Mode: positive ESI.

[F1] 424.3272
| 70.0880 | 3.8 |
| 71.0855 | 9.9 | = C5H11+
| 73.0282 | 38.0 | = C3H5O2+
| 85.1011 | 9.9 | = C6H13+
| 89.0595 | 49.2 | = C4H9O2+
| 133.0857 | 43.5 | = C6H13O3+
| 151.0969 | 5.9 | = C6H15O4+
| 165.8770 | 4.3 |
| 177.1122 | 11.2 | = C8H17O4+
| 239.1487 | 100.0 | = C10H23O6+
| 267.1430 | 13.0 | = C11H23O7+
| 274.7979 | 4.1 |
| 379.3051 | 21.2 | = C20H43O6+
| 424.3290 | 6.3 | = precursor
Result: Ion C21H46NO7+, likely [M+NH4]+ of C21H42O7; structure open. Likely class: Carboxylic acids and derivatives. Estimated probability 0.79. Retention time: 12.1 min.
Chance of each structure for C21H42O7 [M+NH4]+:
  CCCCCCCCCCOCCOCCOCCOCCOCCOC=O (in silico) (0.17)
  other (0.83)

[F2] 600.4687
| 89.0596 | 56.8 | = C4H9O2+
| 99.9998 | 5.7 |
| 133.0859 | 41.9 | = C6H13O3+
| 177.1121 | 22.3 | = C8H17O4+
| 198.9003 | 4.5 |
| 204.8967 | 5.6 |
| 327.2530 | 8.4 | = C19H35O4+
| 383.3175 | 6.1 |
| 415.2540 | 100.0 | = C18H39O10+
| 472.7744 | 4.6 |
| 573.0979 | 5.3 |
| 600.4671 | 15.7 | = precursor
Result: Likely Polidocanol, CCCCCCCCCCCCOCCOCCOCCOCCOCCOCCOCCOCCOCCO or a close isomer (C30H62O10, [M+NH4]+). Likely class: Organooxygen compounds. Estimated probability 0.70. Retention time: 12.2 min.
Chance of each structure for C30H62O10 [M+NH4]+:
  Polidocanol, CCCCCCCCCCCCOCCOCCOCCOCCOCCOCCOCCOCCOCCO (0.70)
  other (0.30)

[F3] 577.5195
| 81.0698 | 6.6 | = C6H9+
| 83.0854 | 4.1 | = C6H11+
| 95.0854 | 7.9 | = C7H11+
| 97.1009 | 4.0 | = C7H13+
| 109.1010 | 4.0 | = C8H13+
| 212.2625 | 2.7 |
| 288.8633 | 2.6 |
| 470.2034 | 3.6 |
| 577.5196 | 100.0 | = precursor
Result: Ion formula probably C37H69O4+. Retention time: 12.4 min.

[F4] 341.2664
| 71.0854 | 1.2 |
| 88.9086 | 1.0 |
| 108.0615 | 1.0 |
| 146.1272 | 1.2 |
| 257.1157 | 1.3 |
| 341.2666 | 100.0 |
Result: Composition C18H38NaO4+; not identified further. Another ion of the same compound would help confirm this. Retention time: 12.5 min.

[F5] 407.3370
| 71.0853 | 32.9 | = C5H11+
| 72.8873 | 15.6 |
| 89.0595 | 100.0 |
| 101.1055 | 15.9 |
| 108.9483 | 15.0 |
| 133.0856 | 55.3 |
| 177.1118 | 17.4 |
| 228.0769 | 15.0 |
| 343.7920 | 13.7 |
Result: Likely Laureth-5, CCCCCCCCCCCCOCCOCCOCCOCCOCCO or a close isomer (C22H46O6, [M+H]+). Likely class: Organooxygen compounds. Estimated probability 0.74. Retention time: 12.5 min.
Chance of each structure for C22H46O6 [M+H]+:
  Laureth-5, CCCCCCCCCCCCOCCOCCOCCOCCOCCO (0.30)
  CCCCCCCOCCOCCOCCOCCOCCOCCCCC (0.09)
  CCCCCCCCOCCOCCOCCOCCOCCOCCCC (0.03)
  other (0.58)

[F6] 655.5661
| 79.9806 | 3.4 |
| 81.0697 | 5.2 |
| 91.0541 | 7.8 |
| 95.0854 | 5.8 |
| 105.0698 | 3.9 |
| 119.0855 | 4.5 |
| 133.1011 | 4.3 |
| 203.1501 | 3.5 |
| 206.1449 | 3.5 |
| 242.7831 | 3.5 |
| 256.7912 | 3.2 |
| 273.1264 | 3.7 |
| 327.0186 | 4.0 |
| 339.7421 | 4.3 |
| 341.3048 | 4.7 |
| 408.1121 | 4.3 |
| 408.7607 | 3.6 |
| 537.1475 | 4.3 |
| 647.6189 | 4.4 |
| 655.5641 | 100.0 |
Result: Ion formula probably C43H75O4+. Retention time: 12.5 min.

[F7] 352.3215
| 67.0541 | 38.9 | = C5H7+
| 69.0697 | 12.2 | = C5H9+
| 71.0853 | 13.1 | = C5H11+
| 79.0541 | 5.8 | = C6H7+
| 81.0697 | 55.8 | = C6H9+
| 83.0854 | 8.2 | = C6H11+
| 93.0698 | 10.1 | = C7H9+
| 95.0854 | 60.5 | = C7H11+
| 97.1010 | 8.5 | = C7H13+
| 107.0854 | 5.8 | = C8H11+
| 109.1011 | 32.3 | = C8H13+
| 121.1010 | 7.5 | = C9H13+
| 123.1167 | 24.5 | = C9H15+
| 135.1166 | 7.4 | = C10H15+
| 137.1324 | 15.1 | = C10H17+
| 141.1273 | 13.7 | = C9H17O+
| 161.1324 | 8.6 | = C12H17+
| 195.1744 | 7.2 | = C13H23O+
| 251.2007 | 6.3 | = C16H27O2+
| 317.2842 | 14.9 | = C22H37O+
| 335.2947 | 100.0 | = C22H39O2+
| 352.3214 | 23.0 | = precursor
Result: A weak lead: FA 22:3, C22H38O2, [M+NH4]+. Estimated probability 0.50. Retention time: 12.6 min.

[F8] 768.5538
| 95.0852 | 7.6 | = C7H11+
| 116.0614 | 4.7 |
| 120.0824 | 5.8 |
| 122.0206 | 4.9 |
| 132.9223 | 5.4 |
| 133.1012 | 6.5 | = C10H13+
| 170.9477 | 6.8 |
| 198.8945 | 7.1 |
| 313.2528 | 9.5 | = C22H33O+
| 341.3049 | 11.6 | = C21H41O3+
| 423.4359 | 9.3 |
| 435.7915 | 6.9 |
| 606.5518 | 13.4 |
| 628.5336 | 8.8 |
| 653.5496 | 100.0 |
Result: Ion formula probably C43H79NO8P+. Likely class: Glycerophospholipids. Estimated probability 0.90. Retention time: 13.0 min.

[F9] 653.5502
| 79.0540 | 3.0 | = C6H7+
| 81.0698 | 3.8 | = C6H9+
| 83.0855 | 2.0 | = C6H11+
| 85.1010 | 3.6 | = C6H13+
| 91.0540 | 5.9 | = C7H7+
| 93.0696 | 2.6 | = C7H9+
| 95.0853 | 5.3 | = C7H11+
| 97.1010 | 3.1 | = C7H13+
| 105.0699 | 1.6 | = C8H9+
| 109.1011 | 3.5 | = C8H13+
| 117.0697 | 3.3 | = C9H9+
| 119.0857 | 2.5 | = C9H11+
| 121.1009 | 2.0 | = C9H13+
| 131.0856 | 5.3 | = C10H11+
| 145.1014 | 3.9 | = C11H13+
| 157.1007 | 1.8 | = C12H13+
| 183.1161 | 1.7 | = C14H15+
| 270.7199 | 1.7 |
| 313.2527 | 2.6 | = C22H33O+
| 341.3053 | 4.4 | = C21H41O3+
| 513.1111 | 1.9 |
| 653.5505 | 100.0 | = precursor
Result: Ion formula probably C43H73O4+. Estimated probability 0.73. Retention time: 13.2 min.

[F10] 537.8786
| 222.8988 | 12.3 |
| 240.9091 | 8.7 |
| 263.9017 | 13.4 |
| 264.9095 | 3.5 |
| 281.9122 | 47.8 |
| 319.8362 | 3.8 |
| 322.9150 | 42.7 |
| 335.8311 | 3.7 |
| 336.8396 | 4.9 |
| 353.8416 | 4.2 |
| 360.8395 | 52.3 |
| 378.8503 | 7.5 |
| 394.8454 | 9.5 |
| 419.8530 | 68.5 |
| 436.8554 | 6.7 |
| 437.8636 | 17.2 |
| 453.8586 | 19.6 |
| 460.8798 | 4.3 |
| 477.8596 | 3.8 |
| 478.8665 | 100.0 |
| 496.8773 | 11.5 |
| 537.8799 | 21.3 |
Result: Reads as inorganic or metal-containing ion. Estimated probability 0.80. Retention time: 13.6 min.

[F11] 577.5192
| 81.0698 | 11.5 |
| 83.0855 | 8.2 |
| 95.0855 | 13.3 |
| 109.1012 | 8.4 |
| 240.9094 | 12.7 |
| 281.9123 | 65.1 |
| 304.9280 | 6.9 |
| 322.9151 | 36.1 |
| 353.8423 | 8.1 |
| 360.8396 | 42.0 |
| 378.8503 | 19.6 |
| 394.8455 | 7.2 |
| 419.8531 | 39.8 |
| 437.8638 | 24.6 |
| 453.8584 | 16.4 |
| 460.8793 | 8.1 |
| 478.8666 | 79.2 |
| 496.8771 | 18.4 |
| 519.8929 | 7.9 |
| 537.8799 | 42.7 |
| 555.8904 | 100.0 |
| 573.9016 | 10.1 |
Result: Reads as inorganic or metal-containing ion. Estimated probability 0.80. Retention time: 13.7 min.

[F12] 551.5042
| 81.0695 | 5.9 | = C6H9+
| 83.0852 | 4.2 | = C6H11+
| 85.1007 | 5.8 | = C6H13+
| 95.0851 | 10.6 | = C7H11+
| 97.1007 | 3.6 | = C7H13+
| 109.1008 | 3.8 | = C8H13+
| 111.1165 | 1.7 | = C8H15+
| 123.1165 | 2.5 | = C9H15+
| 132.9523 | 1.3 |
| 137.1321 | 2.2 | = C10H17+
| 182.0104 | 1.2 |
| 198.9355 | 1.3 |
| 201.9614 | 1.2 |
| 239.2358 | 4.3 | = C16H31O+
| 268.1174 | 1.2 |
| 509.4930 | 1.6 | = C33H65O3+
| 551.5027 | 100.0 | = precursor
Result: Ion formula probably C35H67O4+. Retention time: 14.0 min.

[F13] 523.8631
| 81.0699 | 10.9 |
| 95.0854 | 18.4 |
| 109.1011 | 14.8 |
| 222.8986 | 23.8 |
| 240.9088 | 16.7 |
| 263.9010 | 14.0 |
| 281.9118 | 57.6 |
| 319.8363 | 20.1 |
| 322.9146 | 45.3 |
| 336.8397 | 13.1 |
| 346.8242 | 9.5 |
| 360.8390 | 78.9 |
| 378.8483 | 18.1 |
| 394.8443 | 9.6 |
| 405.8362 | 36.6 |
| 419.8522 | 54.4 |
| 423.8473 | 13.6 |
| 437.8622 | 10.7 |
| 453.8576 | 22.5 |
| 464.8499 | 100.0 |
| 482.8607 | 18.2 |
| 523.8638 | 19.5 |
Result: Reads as inorganic or metal-containing ion. Estimated probability 0.80. Retention time: 14.0 min.

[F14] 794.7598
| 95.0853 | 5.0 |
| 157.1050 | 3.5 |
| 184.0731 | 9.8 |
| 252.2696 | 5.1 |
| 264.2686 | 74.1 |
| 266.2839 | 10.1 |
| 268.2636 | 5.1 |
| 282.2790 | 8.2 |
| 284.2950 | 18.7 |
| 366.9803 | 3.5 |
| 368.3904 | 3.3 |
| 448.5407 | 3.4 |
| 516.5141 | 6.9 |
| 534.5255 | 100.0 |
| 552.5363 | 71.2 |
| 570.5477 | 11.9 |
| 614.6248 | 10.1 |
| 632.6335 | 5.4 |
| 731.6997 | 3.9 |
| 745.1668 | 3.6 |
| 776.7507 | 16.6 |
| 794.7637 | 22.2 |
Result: Composition C50H100NO5+; not identified further. Retention time: 14.1 min.

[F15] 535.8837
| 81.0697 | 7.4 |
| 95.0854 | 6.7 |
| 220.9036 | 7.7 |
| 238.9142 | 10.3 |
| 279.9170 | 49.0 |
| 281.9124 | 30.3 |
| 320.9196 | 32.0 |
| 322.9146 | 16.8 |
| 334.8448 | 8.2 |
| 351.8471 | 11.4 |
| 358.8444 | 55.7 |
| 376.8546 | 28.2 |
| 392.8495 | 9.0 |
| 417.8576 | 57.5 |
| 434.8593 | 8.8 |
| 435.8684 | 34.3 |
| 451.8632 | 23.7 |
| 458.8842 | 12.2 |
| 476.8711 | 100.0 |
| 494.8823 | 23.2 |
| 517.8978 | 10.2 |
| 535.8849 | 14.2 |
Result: Reads as inorganic or metal-containing ion. Estimated probability 0.80. Retention time: 14.1 min.

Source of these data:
Acquired on: Orbitrap Fusion Lumos
Run type: blank
Method: C18 reverse phase, positive ESI, Orbitrap Fusion Lumos
Dataset: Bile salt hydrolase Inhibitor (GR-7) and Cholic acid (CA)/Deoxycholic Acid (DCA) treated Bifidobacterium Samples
Tags: Bifidobacterium, Bile Acids, GR-7
